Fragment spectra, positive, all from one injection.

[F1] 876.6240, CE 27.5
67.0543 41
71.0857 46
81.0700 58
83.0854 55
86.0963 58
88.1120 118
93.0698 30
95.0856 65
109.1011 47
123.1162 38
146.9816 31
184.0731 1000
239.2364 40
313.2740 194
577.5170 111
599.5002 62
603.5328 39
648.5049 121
Fragments with one fitting formula: 95.0856 C7H11+, 88.1120 C5H14N+, 86.0963 C5H12N+. The spectrum may be mixed. Retention time: 15.1 min.

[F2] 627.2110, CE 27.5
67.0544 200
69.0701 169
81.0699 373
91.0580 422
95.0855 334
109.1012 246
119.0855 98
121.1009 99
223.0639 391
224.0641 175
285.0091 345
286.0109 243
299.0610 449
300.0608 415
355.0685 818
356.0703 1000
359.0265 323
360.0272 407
Fragments with one fitting formula: 109.1012 C8H13+, 95.0855 C7H11+, 81.0699 C6H9+. Retention time: 15.2 min.

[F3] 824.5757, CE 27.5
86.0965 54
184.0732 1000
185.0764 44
Probably PC 38:5;O, C46H82NO9P, as [M+H]+. Estimated probability 0.72. Retention time: 15.3 min.

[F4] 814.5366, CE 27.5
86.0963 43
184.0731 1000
Best ion formula, uncertain: C47H77NO8P+. The spectrum may be mixed. Retention time: 15.3 min.

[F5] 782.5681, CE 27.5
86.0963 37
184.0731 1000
C44H81NO8P+; most likely C44H80NO8P as [M+H]+. No structure assigned. Likely class: Glycerophospholipids. Estimated probability 0.88. Retention time: 15.4 min.

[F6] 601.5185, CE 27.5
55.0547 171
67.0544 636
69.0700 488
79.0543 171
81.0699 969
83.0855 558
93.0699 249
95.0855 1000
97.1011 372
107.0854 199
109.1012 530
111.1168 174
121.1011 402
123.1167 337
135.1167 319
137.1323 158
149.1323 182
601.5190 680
Fragment formulas: 109.1012 C8H13+, 95.0855 C7H11+, 83.0855 C6H11+, 81.0699 C6H9+, 69.0700 C5H9+, 67.0544 C5H7+. C39H69O4+; most likely C39H70O5 as [M+H-H2O]+. No structure assigned. Likely class: Glycerolipids. Estimated probability 0.90. Retention time: 15.6 min.

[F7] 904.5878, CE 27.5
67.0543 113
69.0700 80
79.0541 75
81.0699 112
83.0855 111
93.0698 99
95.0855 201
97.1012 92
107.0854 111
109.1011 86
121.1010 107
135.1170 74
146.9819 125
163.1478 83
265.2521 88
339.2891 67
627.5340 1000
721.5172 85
Fragment formulas: 627.5340 C41H71O4+, 107.0854 C8H11+, 95.0855 C7H11+, 83.0855 C6H11+, 81.0699 C6H9+, 67.0543 C5H7+. Best ion formula, uncertain: C47H87NO13P+. Estimated probability 0.58. Retention time: 15.6 min.

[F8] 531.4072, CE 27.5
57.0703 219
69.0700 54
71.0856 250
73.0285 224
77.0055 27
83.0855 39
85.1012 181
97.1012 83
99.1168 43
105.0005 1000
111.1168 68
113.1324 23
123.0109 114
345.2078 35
Peaks explained: 105.0005 C3H5O2S+, 73.0285 C3H5O2+, 71.0856 C5H11+. [M+H]+ of C30H58O5S; probably CCCCCCCCCCCCOC(=O)CCSCCC(=O)OCCCCCCC(O)CCCCC or a near isomer. Likely class: Carboxylic acids and derivatives. Estimated probability 0.87. Retention time: 15.7 min.
Possible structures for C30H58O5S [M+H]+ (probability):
- Didodecyl 3,3'-sulphinylbispropionate, CCCCCCCCCCCCOC(=O)CC[S+]([O-])CCC(=O)OCCCCCCCCCCCC, p=0.30
- CCCCCCCCCCCCOC(=O)CCSCCC(=O)OCCCCCCC(O)CCCCC, p=0.05
- CCCCCCCCCCCCOC(=O)CCSCC(O)C(=O)OCCCCCCCCCCCC, p=0.04
- CC(C)CCCCCCCCCOC(=O)CC[S+]([O-])CCC(=O)OCCCCCCCCCC(C)C (in silico), p=0.03
- CCCCCCCCCCCCOC(=O)CCSCCC(=O)OCCCCCCCCCCCCO (in silico), p=0.03
- not listed, p=0.55

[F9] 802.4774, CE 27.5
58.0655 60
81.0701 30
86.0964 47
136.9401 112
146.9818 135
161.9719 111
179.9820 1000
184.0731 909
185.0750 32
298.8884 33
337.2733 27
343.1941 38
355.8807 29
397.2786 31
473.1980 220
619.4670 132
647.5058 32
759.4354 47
A weak lead: PE 38:6, C43H74NO8P, [M+K]+. Another ion of the same compound would help confirm this. Estimated probability 0.65. Retention time: 15.7 min.

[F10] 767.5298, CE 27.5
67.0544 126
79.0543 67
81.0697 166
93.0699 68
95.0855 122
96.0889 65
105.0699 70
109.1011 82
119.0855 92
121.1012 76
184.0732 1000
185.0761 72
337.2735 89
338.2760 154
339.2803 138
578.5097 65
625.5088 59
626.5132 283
Neutral losses: C2H8NO4P to 626.5132. Best ion formula, uncertain: C42H76N2O8P+. Another ion of the same compound would help confirm this. Estimated probability 0.67. Retention time: 15.7 min.

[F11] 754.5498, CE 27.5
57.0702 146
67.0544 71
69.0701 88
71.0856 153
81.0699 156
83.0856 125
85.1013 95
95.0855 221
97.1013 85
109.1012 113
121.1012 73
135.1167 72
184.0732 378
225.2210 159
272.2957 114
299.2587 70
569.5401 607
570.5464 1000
Fragments with one fitting formula: 95.0855 C7H11+, 81.0699 C6H9+, 71.0856 C5H11+. Retention time: 15.7 min.

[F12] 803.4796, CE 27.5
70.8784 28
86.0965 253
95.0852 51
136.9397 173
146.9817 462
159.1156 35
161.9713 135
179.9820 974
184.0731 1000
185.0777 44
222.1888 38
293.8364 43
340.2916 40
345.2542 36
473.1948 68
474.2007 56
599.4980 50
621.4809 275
Fragments with one fitting formula: 95.0852 C7H11+, 86.0965 C5H12N+. Retention time: 15.7 min.

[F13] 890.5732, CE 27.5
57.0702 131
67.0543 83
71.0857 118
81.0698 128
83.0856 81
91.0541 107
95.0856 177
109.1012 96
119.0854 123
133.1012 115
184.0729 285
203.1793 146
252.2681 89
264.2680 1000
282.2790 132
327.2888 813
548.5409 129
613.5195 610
The ion is C46H85NO13P+. Likely class: Glycerophospholipids. This scan alone may not settle the call. Estimated probability 0.94. Retention time: 15.7 min.

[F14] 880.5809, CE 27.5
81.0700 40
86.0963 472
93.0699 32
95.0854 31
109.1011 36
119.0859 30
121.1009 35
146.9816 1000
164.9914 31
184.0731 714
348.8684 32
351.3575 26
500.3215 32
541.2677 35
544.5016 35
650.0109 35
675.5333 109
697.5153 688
Main product ions: 146.9816 C2H5NaO4P+, 86.0963 C5H12N+, 81.0700 C6H9+. Probably PC 42:8, C50H84NO8P, as [M+Na]+. Estimated probability 0.78. Retention time: 15.7 min.

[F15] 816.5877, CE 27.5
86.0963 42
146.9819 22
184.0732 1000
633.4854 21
Best ion formula, uncertain: C46H84NNaO7P+. Likely class: Glycerophospholipids. Estimated probability 0.57. Retention time: 15.7 min.

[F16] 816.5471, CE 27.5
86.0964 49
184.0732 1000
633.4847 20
Best ion formula, uncertain: C45H80NNaO8P+. Another ion of the same compound would help confirm this. Estimated probability 0.81. The spectrum may be mixed. Retention time: 15.7 min.

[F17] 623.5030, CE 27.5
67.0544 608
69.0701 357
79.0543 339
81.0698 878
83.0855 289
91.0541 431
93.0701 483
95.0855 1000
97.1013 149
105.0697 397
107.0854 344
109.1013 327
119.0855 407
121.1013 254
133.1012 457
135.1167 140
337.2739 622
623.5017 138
Assigned ions: 95.0855 C7H11+, 81.0698 C6H9+. Best ion formula, uncertain: C41H67O4+. Retention time: 15.7 min.

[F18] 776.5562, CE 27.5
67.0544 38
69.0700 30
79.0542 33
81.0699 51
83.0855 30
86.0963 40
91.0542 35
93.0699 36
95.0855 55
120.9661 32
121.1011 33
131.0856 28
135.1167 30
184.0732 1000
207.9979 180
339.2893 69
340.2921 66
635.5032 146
Fragments with one fitting formula: 95.0855 C7H11+, 81.0699 C6H9+. The spectrum may be mixed. Retention time: 15.7 min.

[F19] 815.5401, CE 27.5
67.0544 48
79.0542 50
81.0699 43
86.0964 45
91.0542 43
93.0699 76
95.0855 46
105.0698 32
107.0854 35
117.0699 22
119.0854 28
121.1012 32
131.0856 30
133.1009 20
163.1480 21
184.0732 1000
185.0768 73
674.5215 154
Neutral losses: C2H8NO4P to 674.5215. The ion is C47H77NO8P+. Likely class: Glycerophospholipids. The selected precursor is its M+1 isotope peak. Estimated probability 0.96. Retention time: 15.8 min.

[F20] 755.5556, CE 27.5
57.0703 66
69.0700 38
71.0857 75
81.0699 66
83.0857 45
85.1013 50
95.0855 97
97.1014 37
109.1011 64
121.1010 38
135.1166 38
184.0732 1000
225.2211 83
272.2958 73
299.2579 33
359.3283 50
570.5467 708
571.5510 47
Fragments with one fitting formula: 95.0855 C7H11+, 71.0857 C5H11+, 57.0703 C4H9+. Retention time: 15.8 min.

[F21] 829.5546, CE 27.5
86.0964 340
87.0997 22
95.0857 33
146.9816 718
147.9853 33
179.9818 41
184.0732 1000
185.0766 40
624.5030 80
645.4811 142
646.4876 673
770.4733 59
Best ion formula, uncertain: C46H80NNaO8P+. Likely class: Glycerophospholipids. The selected precursor is its M+1 isotope peak. Estimated probability 0.80. Retention time: 15.8 min.

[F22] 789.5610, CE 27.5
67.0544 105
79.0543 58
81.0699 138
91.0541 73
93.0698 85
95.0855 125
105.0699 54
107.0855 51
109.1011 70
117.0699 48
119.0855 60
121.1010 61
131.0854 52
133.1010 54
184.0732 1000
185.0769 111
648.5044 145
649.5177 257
Fragments with one fitting formula: 95.0855 C7H11+, 81.0699 C6H9+, 67.0544 C5H7+. The spectrum may be mixed. Retention time: 15.8 min.

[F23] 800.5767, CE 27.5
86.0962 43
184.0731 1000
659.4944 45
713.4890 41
C44H83NO9P+; most likely C44H82NO9P as [M+H]+. No structure assigned. Estimated probability 0.81. Retention time: 15.8 min.

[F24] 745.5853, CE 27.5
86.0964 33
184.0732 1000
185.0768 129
C41H82N2O7P+; most likely C41H81N2O7P as [M+H]+. No structure assigned. Estimated probability 0.79. The spectrum may be mixed. Retention time: 15.9 min.

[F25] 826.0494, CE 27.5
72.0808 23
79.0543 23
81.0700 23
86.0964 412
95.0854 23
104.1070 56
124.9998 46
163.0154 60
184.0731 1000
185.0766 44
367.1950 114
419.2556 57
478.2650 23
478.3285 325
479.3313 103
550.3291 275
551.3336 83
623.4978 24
Fragments with one fitting formula: 104.1070 C5H14NO+, 86.0964 C5H12N+. Retention time: 15.9 min.

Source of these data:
MS platform: Thermo Q Exactive Orbitrap
Run details: method: positive mode; run type: pooled QC; chromatography: Reversed phase; Imtakt Cadenza CD-C18 (150 x 2.1mm, 3um); treatment: High Fat Diet; genotype: WT
Data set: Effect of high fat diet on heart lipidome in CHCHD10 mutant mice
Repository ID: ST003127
